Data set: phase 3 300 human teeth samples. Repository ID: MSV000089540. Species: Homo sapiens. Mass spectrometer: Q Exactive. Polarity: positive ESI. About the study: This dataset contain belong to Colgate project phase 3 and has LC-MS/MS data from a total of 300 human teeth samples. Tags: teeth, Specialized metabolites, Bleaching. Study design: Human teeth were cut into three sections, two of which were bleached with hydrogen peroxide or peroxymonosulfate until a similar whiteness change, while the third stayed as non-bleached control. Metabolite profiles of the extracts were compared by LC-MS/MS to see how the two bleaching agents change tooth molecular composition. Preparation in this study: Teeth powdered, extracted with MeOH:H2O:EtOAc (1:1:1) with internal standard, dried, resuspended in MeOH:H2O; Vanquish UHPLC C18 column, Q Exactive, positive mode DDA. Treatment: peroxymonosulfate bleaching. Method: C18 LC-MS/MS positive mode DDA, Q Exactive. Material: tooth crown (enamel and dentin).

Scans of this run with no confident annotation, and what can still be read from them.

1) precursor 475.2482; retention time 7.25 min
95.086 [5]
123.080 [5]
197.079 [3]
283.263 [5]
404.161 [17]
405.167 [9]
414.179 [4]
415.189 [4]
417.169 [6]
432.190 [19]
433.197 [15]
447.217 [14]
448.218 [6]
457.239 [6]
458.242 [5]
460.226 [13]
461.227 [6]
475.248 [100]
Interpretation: Neutral losses: H2O to 457.239, C2H4 to 447.217. Fragments with one fitting formula: 95.086 C7H11+. No confident formula. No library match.

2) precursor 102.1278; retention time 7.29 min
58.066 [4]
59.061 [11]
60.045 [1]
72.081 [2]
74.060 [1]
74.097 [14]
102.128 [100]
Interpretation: Tentatively Triethylamine, CCN(CC)CC (C6H15N, [M+H]+). Likely class: Organonitrogen compounds.
Chance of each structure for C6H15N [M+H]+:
Triethylamine, CCN(CC)CC: 57%
N,N-dimethylbutylamine, CCCCN(C)C: 4%
hexylamine, CCCCCCN: 3%
not listed: 36%
Assigned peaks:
58.066 = C3H8N+ (loss of C3H8)
72.081 = C4H10N+ (loss of C2H6)
74.097 = C4H12N+ (loss of C2H4)
102.128 = C6H16N+ precursor

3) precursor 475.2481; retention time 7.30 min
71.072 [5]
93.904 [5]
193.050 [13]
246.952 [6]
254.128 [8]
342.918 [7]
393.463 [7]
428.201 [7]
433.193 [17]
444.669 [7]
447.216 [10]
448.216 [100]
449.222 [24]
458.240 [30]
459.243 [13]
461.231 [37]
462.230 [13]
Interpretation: Ion formula probably C30H35O5+. This ion alone may not settle the call. Much of the strong signal is not assigned to this ion.

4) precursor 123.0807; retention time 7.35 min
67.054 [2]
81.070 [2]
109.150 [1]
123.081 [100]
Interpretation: Likely formula C8H10O ([M+H]+, ion C8H11O+).
Assigned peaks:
67.054 = C5H7+ (loss of C3H4O)
81.070 = C6H9+ (loss of C2H2O)

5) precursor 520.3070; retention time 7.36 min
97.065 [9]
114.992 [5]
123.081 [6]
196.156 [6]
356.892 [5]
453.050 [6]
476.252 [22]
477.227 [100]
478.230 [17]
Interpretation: Fragments with one fitting formula: 97.065 C6H9O+. No confident formula. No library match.

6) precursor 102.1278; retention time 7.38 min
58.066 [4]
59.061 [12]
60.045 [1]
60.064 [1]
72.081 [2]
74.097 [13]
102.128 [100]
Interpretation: Likely Triethylamine, CCN(CC)CC (C6H15N, [M+H]+). Likely class: Organonitrogen compounds.
Chance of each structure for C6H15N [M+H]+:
Triethylamine, CCN(CC)CC: 80%
not listed: 20%
Assigned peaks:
58.066 = C3H8N+ (loss of C3H8)
72.081 = C4H10N+ (loss of C2H6)
74.097 = C4H12N+ (loss of C2H4)
102.128 = C6H16N+ precursor

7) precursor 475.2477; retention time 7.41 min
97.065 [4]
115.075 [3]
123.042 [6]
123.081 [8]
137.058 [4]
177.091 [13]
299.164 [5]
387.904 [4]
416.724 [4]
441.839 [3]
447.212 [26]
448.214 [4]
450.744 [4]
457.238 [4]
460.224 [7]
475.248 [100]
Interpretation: Ion formula probably C30H35O5+. This ion alone may not settle the call.

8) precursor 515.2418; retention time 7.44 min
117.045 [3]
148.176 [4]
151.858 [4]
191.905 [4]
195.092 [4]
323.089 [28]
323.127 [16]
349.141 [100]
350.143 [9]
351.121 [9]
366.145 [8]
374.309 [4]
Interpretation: Ion formula probably C30H36NaO6+. This ion alone may not settle the call.
Assigned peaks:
323.089 = C17H16NaO5+ (loss of C13H20O)
323.127 = C18H20NaO4+ (loss of C12H16O2)
349.141 = C20H22NaO4+ (loss of C10H14O2)
351.121 = C19H20NaO5+ (loss of C11H16O)
